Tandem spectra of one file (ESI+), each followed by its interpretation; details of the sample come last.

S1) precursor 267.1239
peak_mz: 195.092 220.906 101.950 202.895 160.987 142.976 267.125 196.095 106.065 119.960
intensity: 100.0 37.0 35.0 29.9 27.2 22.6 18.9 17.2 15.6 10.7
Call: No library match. Formula: undetermined. Fragments with one fitting formula: 106.065 C7H8N+. It comes off at 21.5 min.

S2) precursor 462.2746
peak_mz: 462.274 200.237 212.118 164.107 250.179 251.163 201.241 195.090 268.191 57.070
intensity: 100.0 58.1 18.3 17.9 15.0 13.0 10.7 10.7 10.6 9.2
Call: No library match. Formula: undetermined. It comes off at 21.6 min.

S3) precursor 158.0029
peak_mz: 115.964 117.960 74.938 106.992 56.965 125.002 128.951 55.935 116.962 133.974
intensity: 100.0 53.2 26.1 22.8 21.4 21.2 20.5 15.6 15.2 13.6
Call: Likely inorganic or metal-containing ion. Confidence 0.80. It comes off at 21.5 min.

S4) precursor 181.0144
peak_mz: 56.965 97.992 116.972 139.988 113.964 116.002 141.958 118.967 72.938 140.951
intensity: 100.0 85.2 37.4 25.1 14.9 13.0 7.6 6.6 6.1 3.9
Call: Likely inorganic or metal-containing ion. Confidence 0.80. It comes off at 21.4 min.

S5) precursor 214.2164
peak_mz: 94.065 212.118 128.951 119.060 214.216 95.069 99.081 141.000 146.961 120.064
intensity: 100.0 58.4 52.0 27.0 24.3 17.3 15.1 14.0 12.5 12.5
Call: Best ion formula, uncertain: C13H28NO+. It comes off at 21.4 min.

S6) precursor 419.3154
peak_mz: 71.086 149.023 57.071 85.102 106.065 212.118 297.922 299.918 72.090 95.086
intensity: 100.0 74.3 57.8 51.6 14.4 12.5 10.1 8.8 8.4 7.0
label: [C5H11+] [C8H5O3+] [C4H9+] [C6H13+] - - - - - [C7H11+]
Call: Ion C26H43O4+, likely [M+H]+ of C26H42O4; structure open. Likely class: Benzene and substituted derivatives. Confidence 0.94. It comes off at 21.5 min.
Possible structures for C26H42O4 [M+H]+ (probability): Diisononyl phthalate, CC(C)CCCCCCOC(=O)c1ccccc1C(=O)OCCCCCCC(C)C 0.30 | Bis(3,5,5-trimethylhexyl) phthalate, CC(CCOC(=O)c1ccccc1C(=O)OCCC(C)CC(C)(C)C)CC(C)(C)C 0.05 | bis(2,4-dimethylheptyl) benzene-1,2-dicarboxylate, CCCC(C)CC(C)COC(=O)c1ccccc1C(=O)OCC(C)CC(C)CCC 0.03 | not listed 0.62

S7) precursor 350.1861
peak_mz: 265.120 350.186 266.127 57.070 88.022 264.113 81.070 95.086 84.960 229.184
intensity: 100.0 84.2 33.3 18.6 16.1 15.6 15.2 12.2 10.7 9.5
label: [C16H15N3O+•] [C21H24N3O2+ precursor] - [C4H9+] - [C16H14N3O+] [C6H9+] [C7H11+] - -
Call: Ion C21H24N3O2+, likely [M+H]+ of C21H23N3O2; structure open. Confidence 0.83. It comes off at 21.5 min.

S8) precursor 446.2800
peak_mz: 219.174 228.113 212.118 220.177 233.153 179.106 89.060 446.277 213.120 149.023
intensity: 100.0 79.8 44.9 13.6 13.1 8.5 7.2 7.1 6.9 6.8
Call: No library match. Formula: undetermined. Fragments with one fitting formula: 89.060 C4H9O2+. It comes off at 21.6 min.

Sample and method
Sample origin: Nelumbo nucifera
Mass spectrometer: Q Exactive
Study design: Lotus leaf (Nelumbinis Folium) was analysed by LC-MS/MS for a GNPS molecular networking workshop.
Method: Q Exactive
Material: leaf
Title: Workshop molecular network
Tags: Lotus leaf (Nelumbinis Folium), GNPS
MassIVE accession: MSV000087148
